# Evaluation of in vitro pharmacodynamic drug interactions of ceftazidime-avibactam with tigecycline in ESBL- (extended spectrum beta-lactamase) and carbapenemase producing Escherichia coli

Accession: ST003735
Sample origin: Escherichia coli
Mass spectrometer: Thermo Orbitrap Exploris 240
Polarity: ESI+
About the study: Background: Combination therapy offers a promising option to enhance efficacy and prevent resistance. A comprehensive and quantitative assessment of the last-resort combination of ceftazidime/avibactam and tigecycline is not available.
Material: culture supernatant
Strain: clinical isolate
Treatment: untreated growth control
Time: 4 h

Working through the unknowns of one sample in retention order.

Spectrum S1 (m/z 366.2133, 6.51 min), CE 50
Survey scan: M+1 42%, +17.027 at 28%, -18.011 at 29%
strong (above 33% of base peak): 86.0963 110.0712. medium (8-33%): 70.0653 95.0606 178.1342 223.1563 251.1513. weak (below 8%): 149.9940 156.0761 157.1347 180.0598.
[M+H]+ of C17H27N5O4; a weak lead is CCC(C)C(N)C(=O)NC(Cc1cnc[nH]1)C(=O)N1CCCC1C(=O)O or something close to it.
Candidates for C17H27N5O4 [M+H]+, with the chance of each: CCC(C)C(N)C(=O)NC(Cc1cnc[nH]1)C(=O)N1CCCC1C(=O)O (0.09) | CCC(C)C(NC(=O)C(N)Cc1cnc[nH]1)C(=O)N1CCCC1C(=O)O (0.07) | none of these (0.84)
Peak formulas, by exact mass: 70.0653 = C4H8N+ | 86.0963 = C5H12N+ | 95.0606 = C5H7N2+ | 110.0712 = C5H8N3+ | 156.0761 = C6H10N3O2+ | 178.1342 = C10H16N3+ | 223.1563 = C13H21NO2+• | 251.1513 = C14H21NO3+•

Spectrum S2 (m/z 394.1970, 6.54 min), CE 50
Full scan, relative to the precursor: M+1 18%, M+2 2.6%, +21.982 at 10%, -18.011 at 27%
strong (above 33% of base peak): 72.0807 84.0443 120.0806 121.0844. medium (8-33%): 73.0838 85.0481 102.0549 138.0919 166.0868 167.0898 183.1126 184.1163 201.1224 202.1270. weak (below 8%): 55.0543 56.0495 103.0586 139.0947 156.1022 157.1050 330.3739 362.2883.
[M+H]+ of C19H27N3O6; a weak lead is Glu-Val-Phe, CC(C)C(NC(=O)C(N)CCC(=O)O)C(=O)NC(Cc1ccccc1)C(=O)O or something close to it. Class: Polypeptides.
Candidates for C19H27N3O6 [M+H]+, with the chance of each: Glu-Val-Phe, CC(C)C(NC(=O)C(N)CCC(=O)O)C(=O)NC(Cc1ccccc1)C(=O)O (0.65) | Val-Glu-Phe, CC(C)C(N)C(=O)NC(CCC(=O)O)C(=O)NC(Cc1ccccc1)C(=O)O (0.04) | none of these (0.31)
Peak formulas, by exact mass: 55.0543 = C4H7+ | 56.0495 = C3H6N+ | 72.0807 = C4H10N+ | 84.0443 = C4H6NO+ | 102.0549 = C4H8NO2+ | 120.0806 = C8H10N+ | 138.0919 = C8H12NO+ | 156.1022 = C8H14NO2+ | 166.0868 = C9H12NO2+ | 183.1126 = C9H15N2O2+ | 201.1224 = C9H17N2O3+

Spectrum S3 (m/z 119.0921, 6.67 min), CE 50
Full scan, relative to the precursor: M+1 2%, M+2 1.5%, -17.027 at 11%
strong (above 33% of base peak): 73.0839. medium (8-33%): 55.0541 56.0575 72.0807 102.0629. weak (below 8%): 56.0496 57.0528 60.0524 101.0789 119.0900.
Small ions: 72.0807 C4H10N+.

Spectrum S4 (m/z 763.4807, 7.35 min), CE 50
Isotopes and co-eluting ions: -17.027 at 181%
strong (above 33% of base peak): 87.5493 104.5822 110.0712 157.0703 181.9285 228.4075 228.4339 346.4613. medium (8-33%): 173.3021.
The ion is C36H63N10O8+. This ion alone may not settle the call. Some main peaks are unassigned, so the spectrum may be mixed.

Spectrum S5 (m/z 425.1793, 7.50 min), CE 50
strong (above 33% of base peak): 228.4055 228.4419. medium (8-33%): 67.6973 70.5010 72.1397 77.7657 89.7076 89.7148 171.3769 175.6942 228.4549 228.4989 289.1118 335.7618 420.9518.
Tentative composition C17H30KN4O6+. This ion alone may not settle the call. Some main peaks are unassigned, so the spectrum may be mixed.

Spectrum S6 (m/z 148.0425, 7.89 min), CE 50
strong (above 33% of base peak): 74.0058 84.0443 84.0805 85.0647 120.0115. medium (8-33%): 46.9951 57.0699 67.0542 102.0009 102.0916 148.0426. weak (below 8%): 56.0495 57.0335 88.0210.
Ion C5H10NO2S+, likely [M+H]+ of C5H9NO2S; structure open. The spectrum may be mixed.
Peak formulas, by exact mass: 46.9951 = CH3S+ | 56.0495 = C3H6N+ | 57.0335 = C3H5O+ | 57.0699 = C4H9+ | 67.0542 = C5H7+ | 74.0058 = C2H4NS+ | 84.0443 = C4H6NO+ | 84.0805 = C5H10N+ | 85.0647 = C5H9O+ | 88.0210 = C3H6NS+ | 102.0009 = C3H4NOS+ | 120.0115 = C3H6NO2S+ | 148.0426 = C5H10NO2S+ (precursor)

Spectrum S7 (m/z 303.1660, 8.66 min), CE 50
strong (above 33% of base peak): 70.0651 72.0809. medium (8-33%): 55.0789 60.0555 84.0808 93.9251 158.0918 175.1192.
Tentative composition C12H23N4O5+. This ion alone may not settle the call. The spectrum may be mixed.
Peak formulas, by exact mass: 70.0651 = C4H8N+ | 72.0809 = C4H10N+ | 84.0808 = C5H10N+ | 158.0918 = C6H12N3O2+ | 175.1192 = C6H15N4O2+

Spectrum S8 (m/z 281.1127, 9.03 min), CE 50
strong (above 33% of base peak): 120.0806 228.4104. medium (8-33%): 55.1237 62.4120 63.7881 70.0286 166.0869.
[M+H]+ of C13H16N2O5; probably Asp-Phe, NC(CC(=O)O)C(=O)NC(Cc1ccccc1)C(=O)O or a near isomer.
Candidates for C13H16N2O5 [M+H]+, with the chance of each: beta-aspartyl-phenylalanine, NC(CC(=O)NC(Cc1ccccc1)C(=O)O)C(=O)O (0.12) | Asp-Phe, NC(CC(=O)O)C(=O)NC(Cc1ccccc1)C(=O)O (0.09) | none of these (0.79)
Peak formulas, by exact mass: 70.0286 = C3H4NO+ | 120.0806 = C8H10N+ | 166.0869 = C9H12NO2+

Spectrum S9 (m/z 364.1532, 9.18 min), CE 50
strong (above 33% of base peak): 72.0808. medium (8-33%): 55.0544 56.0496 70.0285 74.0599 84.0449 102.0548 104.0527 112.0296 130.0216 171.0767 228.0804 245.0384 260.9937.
Ion C14H26N3O6S+, likely [M+H]+ of C14H25N3O6S; structure open. Class: Carboxylic acids and derivatives. A better scan would help confirm this.
Candidates for C14H25N3O6S [M+H]+, with the chance of each: Val-Asp-Met, CSCCC(NC(=O)C(CC(=O)O)NC(=O)C(N)C(C)C)C(=O)O (0.25) | CSCCC(NC(=O)CC(NC(=O)C(N)C(C)C)C(=O)O)C(=O)O (in silico) (0.12) | none of these (0.63)
Peak formulas, by exact mass: 55.0544 = C4H7+ | 56.0496 = C3H6N+ | 70.0285 = C3H4NO+ | 72.0808 = C4H10N+ | 74.0599 = C3H8NO+ | 84.0449 = C4H6NO+ | 102.0548 = C4H8NO2+ | 104.0527 = C4H10NS+ | 171.0767 = C7H11N2O3+ | 228.0804 = C9H14N3O2S+

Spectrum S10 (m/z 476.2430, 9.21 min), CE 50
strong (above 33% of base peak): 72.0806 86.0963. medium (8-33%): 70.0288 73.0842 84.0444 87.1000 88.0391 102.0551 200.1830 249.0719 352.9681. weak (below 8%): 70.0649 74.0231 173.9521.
Ion C20H35N4O9+, likely [M+H]+ of C20H34N4O9; structure open. Class: Polypeptides. What was isolated is the M+1 isotope of that ion.

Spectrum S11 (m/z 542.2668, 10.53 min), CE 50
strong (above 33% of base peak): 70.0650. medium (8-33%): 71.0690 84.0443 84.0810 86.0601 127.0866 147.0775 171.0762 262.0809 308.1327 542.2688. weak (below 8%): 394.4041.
Small ions: 171.0762 C7H11N2O3+, 127.0866 C6H11N2O+, 86.0601 C4H8NO+, 84.0810 C5H10N+, 84.0443 C4H6NO+, 70.0650 C4H8N+. Often a marker: 84.0443 (glutamate or glutamine fragment), 70.0650 (proline immonium); isomers are possible.

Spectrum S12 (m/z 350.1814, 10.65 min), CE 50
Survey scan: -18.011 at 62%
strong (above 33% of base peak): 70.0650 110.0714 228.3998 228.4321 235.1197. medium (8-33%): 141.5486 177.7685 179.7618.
Ion C16H24N5O4+, likely [M+H]+ of C16H23N5O4; structure open. Class: Polypeptides.
Candidates for C16H23N5O4 [M+H]+, with the chance of each: O=C(NC(Cc1cnc[nH]1)C(=O)N1CCCC1C(=O)O)C1CCCN1 (0.46) | NC(Cc1cnc[nH]1)C(=O)N1CCCC1C(=O)N1CCCC1C(=O)O (0.22) | none of these (0.32)
Peak formulas, by exact mass: 70.0650 = C4H8N+ | 110.0714 = C5H8N3+

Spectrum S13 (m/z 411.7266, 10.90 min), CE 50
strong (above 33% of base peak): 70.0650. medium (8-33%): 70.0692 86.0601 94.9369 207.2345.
Small ions: 86.0601 C4H8NO+, 70.0650 C4H8N+. Often a marker: 70.0650 (proline immonium); isomers are possible.

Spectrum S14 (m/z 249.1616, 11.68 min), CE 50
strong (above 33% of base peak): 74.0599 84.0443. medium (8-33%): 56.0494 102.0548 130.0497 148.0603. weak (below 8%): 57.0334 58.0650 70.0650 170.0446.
Small ions: 102.0548 C4H8NO2+, 84.0443 C4H6NO+, 74.0599 C3H8NO+, 56.0494 C3H6N+. Often a marker: 84.0443 (glutamate or glutamine fragment); isomers are possible. The spectrum may be mixed.

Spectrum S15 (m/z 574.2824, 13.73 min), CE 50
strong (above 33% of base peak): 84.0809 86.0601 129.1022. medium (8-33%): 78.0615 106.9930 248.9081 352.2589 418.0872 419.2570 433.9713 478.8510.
Small ions: 129.1022 C6H13N2O+, 86.0601 C4H8NO+, 84.0809 C5H10N+. Often a marker: 84.0809 (lysine or pipecolate immonium); isomers are possible.

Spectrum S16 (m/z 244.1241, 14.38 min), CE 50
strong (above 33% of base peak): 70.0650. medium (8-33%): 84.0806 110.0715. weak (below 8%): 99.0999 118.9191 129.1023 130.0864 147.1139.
Small ions: 129.1023 C6H13N2O+, 110.0715 C5H8N3+. The spectrum may be mixed.

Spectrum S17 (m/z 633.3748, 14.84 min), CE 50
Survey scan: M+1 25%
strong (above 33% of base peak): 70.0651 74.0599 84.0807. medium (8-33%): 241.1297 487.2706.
Ion C26H50N9O9+, likely [M+H]+ of C26H49N9O9; structure open. Class: Carboxylic acids and derivatives. What was isolated is the M+1 isotope of that ion.

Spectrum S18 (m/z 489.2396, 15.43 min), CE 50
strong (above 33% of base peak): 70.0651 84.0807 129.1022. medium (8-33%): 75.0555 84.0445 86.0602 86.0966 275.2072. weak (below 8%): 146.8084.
Small ions: 129.1022 C6H13N2O+, 86.0966 C5H12N+, 86.0602 C4H8NO+, 84.0807 C5H10N+, 84.0445 C4H6NO+, 75.0555 C2H7N2O+, 70.0651 C4H8N+. Often a marker: 86.0966 (leucine or isoleucine immonium), 84.0807 (lysine or pipecolate immonium), 70.0651 (proline immonium); isomers are possible. Candidate ion formulas, none certain: C17H37N4O12+ 0.38. The spectrum may be mixed.

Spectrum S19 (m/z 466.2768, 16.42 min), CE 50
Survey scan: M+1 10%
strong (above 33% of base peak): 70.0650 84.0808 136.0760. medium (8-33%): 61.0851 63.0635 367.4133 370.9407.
Small ions: 84.0808 C5H10N+, 70.0650 C4H8N+. Often a marker: 84.0808 (lysine or pipecolate immonium), 70.0650 (proline immonium); isomers are possible.

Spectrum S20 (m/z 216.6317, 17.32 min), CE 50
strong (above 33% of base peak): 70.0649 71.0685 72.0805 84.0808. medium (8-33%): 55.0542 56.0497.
No annotation. The spectrum may be mixed.

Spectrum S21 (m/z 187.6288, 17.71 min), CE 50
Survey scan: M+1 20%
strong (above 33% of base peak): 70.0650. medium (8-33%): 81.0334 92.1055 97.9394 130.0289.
Unknown.
